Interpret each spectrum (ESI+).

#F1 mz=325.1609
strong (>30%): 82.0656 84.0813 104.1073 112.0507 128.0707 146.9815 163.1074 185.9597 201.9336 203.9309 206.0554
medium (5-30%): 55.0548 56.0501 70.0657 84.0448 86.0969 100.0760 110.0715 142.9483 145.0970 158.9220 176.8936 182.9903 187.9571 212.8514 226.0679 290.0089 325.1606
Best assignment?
Neutral losses: C6H10O5 to 163.1074, C6H12O6 to 145.0970. Low-mass fragments fit 163.1074 C6H15N2O3+, 145.0970 C6H13N2O2+, 112.0507 C4H6N3O+, 110.0715 C5H8N3+, 104.1073 C5H14NO+, 100.0760 C5H10NO+, 86.0969 C5H12N+, 84.0813 C5H10N+, 84.0448 C4H6NO+, 82.0656 C5H8N+, 70.0657 C4H8N+, 56.0501 C3H6N+, 55.0548 C4H7+. No confident formula. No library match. RT 0.3 min.

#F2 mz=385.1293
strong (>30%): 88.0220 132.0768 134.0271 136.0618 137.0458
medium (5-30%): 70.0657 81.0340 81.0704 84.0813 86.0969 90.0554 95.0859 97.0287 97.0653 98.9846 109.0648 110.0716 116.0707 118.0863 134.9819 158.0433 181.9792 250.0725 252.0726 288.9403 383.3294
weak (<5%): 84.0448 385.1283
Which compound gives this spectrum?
Likely S-adenosylhomocysteine, Nc1ncnc2c1ncn2C1OC(CSCCC(N)C(=O)O)C(O)C1O (C14H20N6O5S, [M+H]+). (p = 0.80). RT 0.4 min.
Ranked candidates for C14H20N6O5S [M+H]+: S-adenosylhomocysteine, Nc1ncnc2c1ncn2C1OC(CSCCC(N)C(=O)O)C(O)C1O 80%; Nc1ccnc2c1nnn2C1OC(CSCCC(N)C(=O)O)C(O)C1O 10%; something else 10%
Peak assignments: m/z 385.1283 precursor; m/z 252.0726 C9H10N5O4+; m/z 137.0458 C5H5N4O+; m/z 136.0618 C5H6N5+ protonated adenine; m/z 134.0271 C4H8NO2S+ (*SCCC(N)C(=O)O); m/z 132.0768 C4H10N3O2+; m/z 118.0863 C5H12NO2+; m/z 116.0707 C5H10NO2+; m/z 110.0716 C5H8N3+; m/z 109.0648 C7H9O+; m/z 97.0653 C6H9O+; m/z 97.0287 C5H5O2+; m/z 95.0859 C7H11+; m/z 90.0554 C3H8NO2+; m/z 88.0220 C3H6NS+; m/z 86.0969 C5H12N+; m/z 84.0813 C5H10N+; m/z 84.0448 C4H6NO+; m/z 81.0704 C6H9+; m/z 81.0340 C5H5O+; m/z 70.0657 C4H8N+

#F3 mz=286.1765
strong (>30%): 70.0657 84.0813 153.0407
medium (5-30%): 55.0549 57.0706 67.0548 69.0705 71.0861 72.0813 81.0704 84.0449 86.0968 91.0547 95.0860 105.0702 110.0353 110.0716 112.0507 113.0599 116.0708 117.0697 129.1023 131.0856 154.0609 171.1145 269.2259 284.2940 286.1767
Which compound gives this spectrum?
Likely formula C13H23N3O4 ([M+H]+, ion C13H24N3O4+). (p = 0.94). RT 0.6 min.
Peak assignments: m/z 286.1767 precursor; m/z 154.0609 C6H8N3O2+; m/z 131.0856 C10H11+; m/z 129.1023 C6H13N2O+; m/z 117.0697 C9H9+; m/z 116.0708 C5H10NO2+; m/z 113.0599 C6H9O2+; m/z 112.0507 C4H6N3O+; m/z 110.0716 C5H8N3+; m/z 110.0353 C4H4N3O+; m/z 105.0702 C8H9+; m/z 95.0860 C7H11+; m/z 91.0547 C7H7+; m/z 86.0968 C5H12N+; m/z 84.0813 C5H10N+; m/z 84.0449 C4H6NO+; m/z 81.0704 C6H9+; m/z 72.0813 C4H10N+; m/z 71.0861 C5H11+; m/z 70.0657 C4H8N+; m/z 69.0705 C5H9+; m/z 67.0548 C5H7+; m/z 57.0706 C4H9+; m/z 55.0549 C4H7+

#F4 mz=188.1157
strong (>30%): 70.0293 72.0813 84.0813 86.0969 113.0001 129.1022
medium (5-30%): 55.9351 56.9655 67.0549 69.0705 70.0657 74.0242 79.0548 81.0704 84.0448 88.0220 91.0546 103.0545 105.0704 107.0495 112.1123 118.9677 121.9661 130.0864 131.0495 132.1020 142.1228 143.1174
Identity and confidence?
Low-mass fragments fit 112.1123 C7H14N+, 105.0704 C8H9+, 91.0546 C7H7+, 86.0969 C5H12N+, 84.0813 C5H10N+, 81.0704 C6H9+, 79.0548 C6H7+, 72.0813 C4H10N+, 70.0657 C4H8N+, 69.0705 C5H9+, 67.0549 C5H7+. No confident formula. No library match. RT 0.6 min.

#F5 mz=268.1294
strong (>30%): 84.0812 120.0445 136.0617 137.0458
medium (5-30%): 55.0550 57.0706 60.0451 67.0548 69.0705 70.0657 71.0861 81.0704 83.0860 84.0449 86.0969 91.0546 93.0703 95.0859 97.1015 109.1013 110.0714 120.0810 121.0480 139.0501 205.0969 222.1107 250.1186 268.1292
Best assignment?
Tentative composition C12H18N3O4+. This spectrum alone may not be enough to confirm it. (p = 0.54). RT 0.7 min.
Peak assignments: m/z 268.1292 precursor; m/z 250.1186 C12H16N3O3+ (loss of H2O); m/z 205.0969 C11H13N2O2+ (loss of CH5NO2); m/z 136.0617 C4H10NO4+; m/z 120.0810 C8H10N+; m/z 120.0445 C7H6NO+; m/z 110.0714 C5H8N3+; m/z 109.1013 C8H13+; m/z 97.1015 C7H13+; m/z 95.0859 C7H11+; m/z 93.0703 C7H9+; m/z 91.0546 C7H7+; m/z 86.0969 C5H12N+; m/z 84.0812 C5H10N+; m/z 84.0449 C4H6NO+; m/z 83.0860 C6H11+; m/z 81.0704 C6H9+; m/z 71.0861 C5H11+; m/z 70.0657 C4H8N+; m/z 69.0705 C5H9+; m/z 67.0548 C5H7+; m/z 60.0451 C2H6NO+; m/z 57.0706 C4H9+; m/z 55.0550 C4H7+

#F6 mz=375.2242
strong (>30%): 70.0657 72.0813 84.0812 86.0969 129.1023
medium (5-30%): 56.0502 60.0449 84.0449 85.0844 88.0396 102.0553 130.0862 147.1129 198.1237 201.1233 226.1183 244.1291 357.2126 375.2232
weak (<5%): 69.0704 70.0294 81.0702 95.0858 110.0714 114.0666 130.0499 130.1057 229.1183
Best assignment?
Tentatively Asp-Lys-Leu, CC(C)CC(NC(=O)C(CCCCN)NC(=O)C(N)CC(=O)O)C(=O)O or a related isomer (C16H30N4O6, [M+H]+). (p = 0.52). RT 0.7 min.
Ranked candidates for C16H30N4O6 [M+H]+: Asp-Lys-Leu, CC(C)CC(NC(=O)C(CCCCN)NC(=O)C(N)CC(=O)O)C(=O)O 9%; Asp-Lys-Ile, CCC(C)C(NC(=O)C(CCCCN)NC(=O)C(N)CC(=O)O)C(=O)O 5%; something else 86%
Peak assignments: m/z 375.2232 precursor; m/z 357.2126 C16H29N4O5+ (loss of H2O); m/z 244.1291 C10H18N3O4+; m/z 226.1183 C10H16N3O3+; m/z 201.1233 C9H17N2O3+; m/z 198.1237 C9H16N3O2+; m/z 147.1129 C6H15N2O2+; m/z 130.0862 C6H12NO2+; m/z 130.0499 C5H8NO3+; m/z 129.1023 C6H13N2O+; m/z 102.0553 C4H8NO2+; m/z 88.0396 C3H6NO2+; m/z 86.0969 C5H12N+; m/z 84.0812 C5H10N+; m/z 84.0449 C4H6NO+; m/z 72.0813 C4H10N+; m/z 70.0657 C4H8N+; m/z 70.0294 C3H4NO+; m/z 60.0449 C2H6NO+; m/z 56.0502 C3H6N+

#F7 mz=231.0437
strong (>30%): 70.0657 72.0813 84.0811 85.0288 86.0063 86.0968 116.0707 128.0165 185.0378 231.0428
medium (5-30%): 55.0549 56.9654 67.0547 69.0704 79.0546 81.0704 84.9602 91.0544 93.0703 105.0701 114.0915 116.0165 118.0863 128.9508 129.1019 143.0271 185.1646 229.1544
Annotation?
Neutral losses: CH2O2 to 185.0378. Low-mass fragments fit 116.0707 C5H10NO2+, 105.0701 C8H9+, 93.0703 C7H9+, 91.0544 C7H7+, 85.0288 C4H5O2+, 84.0811 C5H10N+, 81.0704 C6H9+, 79.0546 C6H7+, 72.0813 C4H10N+, 70.0657 C4H8N+, 69.0704 C5H9+, 67.0547 C5H7+, 55.0549 C4H7+. No confident formula. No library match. RT 1.5 min.

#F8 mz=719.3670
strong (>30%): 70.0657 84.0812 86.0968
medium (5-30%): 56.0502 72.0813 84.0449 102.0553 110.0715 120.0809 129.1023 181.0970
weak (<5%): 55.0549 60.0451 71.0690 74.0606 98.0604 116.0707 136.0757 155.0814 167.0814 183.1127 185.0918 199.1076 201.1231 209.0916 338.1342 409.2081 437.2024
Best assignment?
Low-mass fragments fit 120.0809 C8H10N+, 110.0715 C5H8N3+, 102.0553 C4H8NO2+, 86.0968 C5H12N+, 84.0812 C5H10N+, 84.0449 C4H6NO+, 72.0813 C4H10N+, 70.0657 C4H8N+, 56.0502 C3H6N+. No confident formula. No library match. RT 2.4 min.

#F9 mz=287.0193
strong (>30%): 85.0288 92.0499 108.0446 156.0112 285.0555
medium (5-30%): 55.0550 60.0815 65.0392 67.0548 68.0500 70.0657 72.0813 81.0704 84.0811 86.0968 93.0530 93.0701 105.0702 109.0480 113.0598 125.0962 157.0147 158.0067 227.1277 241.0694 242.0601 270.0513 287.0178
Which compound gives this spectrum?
Low-mass fragments fit 86.0968 C5H12N+, 85.0288 C4H5O2+, 84.0811 C5H10N+, 81.0704 C6H9+, 72.0813 C4H10N+, 70.0657 C4H8N+, 68.0500 C4H6N+, 67.0548 C5H7+, 65.0392 C5H5+, 60.0815 C3H10N+, 55.0550 C4H7+. No confident formula. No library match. RT 2.5 min.

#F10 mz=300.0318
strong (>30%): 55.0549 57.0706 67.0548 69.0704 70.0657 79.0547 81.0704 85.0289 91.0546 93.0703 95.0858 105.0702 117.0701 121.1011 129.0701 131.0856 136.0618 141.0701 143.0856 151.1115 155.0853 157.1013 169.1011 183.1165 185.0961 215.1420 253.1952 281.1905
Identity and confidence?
Low-mass fragments fit 141.0701 C11H9+, 95.0858 C7H11+, 93.0703 C7H9+, 91.0546 C7H7+, 85.0289 C4H5O2+, 81.0704 C6H9+, 79.0547 C6H7+, 70.0657 C4H8N+, 69.0704 C5H9+, 67.0548 C5H7+, 57.0706 C4H9+, 55.0549 C4H7+. No confident formula. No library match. RT 2.5 min.

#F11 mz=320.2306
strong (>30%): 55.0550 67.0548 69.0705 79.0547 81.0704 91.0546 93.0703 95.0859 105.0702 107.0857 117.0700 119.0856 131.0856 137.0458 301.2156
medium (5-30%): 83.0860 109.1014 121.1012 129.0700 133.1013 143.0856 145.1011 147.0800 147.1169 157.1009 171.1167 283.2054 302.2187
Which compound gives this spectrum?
The ion is C20H31O3+. What was isolated is the M+1 isotope of that ion. (p = 0.98). RT 2.7 min.

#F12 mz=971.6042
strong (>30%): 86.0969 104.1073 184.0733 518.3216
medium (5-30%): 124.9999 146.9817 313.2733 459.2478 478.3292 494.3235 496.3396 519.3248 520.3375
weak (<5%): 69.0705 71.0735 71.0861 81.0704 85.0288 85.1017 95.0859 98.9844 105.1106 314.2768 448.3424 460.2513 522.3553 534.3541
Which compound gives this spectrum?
Low-mass fragments fit 104.1073 C5H14NO+, 86.0969 C5H12N+. No confident formula. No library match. RT 2.9 min.

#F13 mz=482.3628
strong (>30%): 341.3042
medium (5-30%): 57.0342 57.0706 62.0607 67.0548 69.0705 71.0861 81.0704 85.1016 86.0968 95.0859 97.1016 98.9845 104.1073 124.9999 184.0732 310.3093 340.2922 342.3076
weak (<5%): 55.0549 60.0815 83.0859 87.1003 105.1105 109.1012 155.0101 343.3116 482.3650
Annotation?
A weak lead: LPC O-16:0, C24H52NO6P, [M+H]+. (p = 0.60). RT 3.0 min.
Peak assignments: m/z 482.3650 precursor; m/z 341.3042 C21H41O3+; m/z 184.0732 C5H15NO4P+; m/z 124.9999 C2H6O4P+; m/z 109.1012 C8H13+; m/z 104.1073 C5H14NO+; m/z 98.9845 H4O4P+; m/z 97.1016 C7H13+; m/z 95.0859 C7H11+; m/z 86.0968 C5H12N+; m/z 85.1016 C6H13+; m/z 83.0859 C6H11+; m/z 81.0704 C6H9+; m/z 71.0861 C5H11+; m/z 69.0705 C5H9+; m/z 67.0548 C5H7+; m/z 62.0607 C2H8NO+; m/z 57.0706 C4H9+; m/z 57.0342 C3H5O+; m/z 55.0549 C4H7+

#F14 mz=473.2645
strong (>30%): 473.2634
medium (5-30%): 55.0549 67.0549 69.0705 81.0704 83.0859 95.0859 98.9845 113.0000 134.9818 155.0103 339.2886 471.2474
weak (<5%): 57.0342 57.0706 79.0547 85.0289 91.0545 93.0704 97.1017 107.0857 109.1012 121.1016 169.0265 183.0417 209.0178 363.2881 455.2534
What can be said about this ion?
Tentative composition C22H43NaO7P+. This spectrum alone may not be enough to confirm it. (p = 0.65). RT 3.5 min.
Ranked candidates for C22H43O7P [M+Na]+: CCCCCCCCC=CCCCCCCCC(=O)OCC(O)COP(=O)(O)OC 21%; CCCCCCCCC=CCCCCCCCC(=O)OC(CO)COP(=O)(O)OC 16%; something else 63%
Peak assignments: m/z 473.2634 precursor; m/z 455.2534 C22H41NaO6P+ (loss of H2O); m/z 363.2881 C21H40NaO3+; m/z 134.9818 CH5NaO4P+; m/z 121.1016 C9H13+; m/z 109.1012 C8H13+; m/z 107.0857 C8H11+; m/z 97.1017 C7H13+; m/z 95.0859 C7H11+; m/z 93.0704 C7H9+; m/z 91.0545 C7H7+; m/z 85.0289 C4H5O2+; m/z 83.0859 C6H11+; m/z 81.0704 C6H9+; m/z 79.0547 C6H7+; m/z 69.0705 C5H9+; m/z 67.0549 C5H7+; m/z 57.0706 C4H9+; m/z 57.0342 C3H5O+; m/z 55.0549 C4H7+

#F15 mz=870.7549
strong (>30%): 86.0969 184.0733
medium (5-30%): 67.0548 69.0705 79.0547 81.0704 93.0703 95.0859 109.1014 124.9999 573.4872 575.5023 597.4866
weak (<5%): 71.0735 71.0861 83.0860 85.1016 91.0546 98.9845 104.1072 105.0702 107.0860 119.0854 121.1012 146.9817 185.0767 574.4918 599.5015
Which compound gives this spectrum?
Low-mass fragments fit 109.1014 C8H13+, 95.0859 C7H11+, 93.0703 C7H9+, 86.0969 C5H12N+, 81.0704 C6H9+, 79.0547 C6H7+, 69.0705 C5H9+, 67.0548 C5H7+. No confident formula. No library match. RT 4.9 min.

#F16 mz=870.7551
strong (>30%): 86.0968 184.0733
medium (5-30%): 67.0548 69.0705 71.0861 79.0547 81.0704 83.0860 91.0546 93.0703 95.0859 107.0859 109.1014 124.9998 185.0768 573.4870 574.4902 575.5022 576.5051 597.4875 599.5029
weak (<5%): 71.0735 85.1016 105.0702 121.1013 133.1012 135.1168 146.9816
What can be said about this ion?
Low-mass fragments fit 109.1014 C8H13+, 107.0859 C8H11+, 95.0859 C7H11+, 93.0703 C7H9+, 91.0546 C7H7+, 86.0968 C5H12N+, 83.0860 C6H11+, 81.0704 C6H9+, 79.0547 C6H7+, 71.0861 C5H11+, 69.0705 C5H9+, 67.0548 C5H7+. No confident formula. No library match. RT 5.3 min.

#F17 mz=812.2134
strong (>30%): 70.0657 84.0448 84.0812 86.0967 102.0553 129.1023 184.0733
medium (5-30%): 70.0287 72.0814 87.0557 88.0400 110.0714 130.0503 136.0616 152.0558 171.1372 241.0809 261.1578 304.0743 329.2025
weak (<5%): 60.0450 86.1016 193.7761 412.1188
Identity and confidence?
Low-mass fragments fit 130.0503 C5H8NO3+, 110.0714 C5H8N3+, 102.0553 C4H8NO2+, 88.0400 C3H6NO2+, 87.0557 C3H7N2O+, 86.0967 C5H12N+, 84.0812 C5H10N+, 84.0448 C4H6NO+, 72.0814 C4H10N+, 70.0657 C4H8N+, 70.0287 C3H4NO+. No confident formula. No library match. RT 6.3 min.

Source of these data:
Sample origin: Mus musculus
Instrument: Q Exactive Plus
Health: uninfected
Time: 10 days of treatment
Intestine segment position: C
Treatment: none (uninfected)
Material: large intestine tissue
Dataset: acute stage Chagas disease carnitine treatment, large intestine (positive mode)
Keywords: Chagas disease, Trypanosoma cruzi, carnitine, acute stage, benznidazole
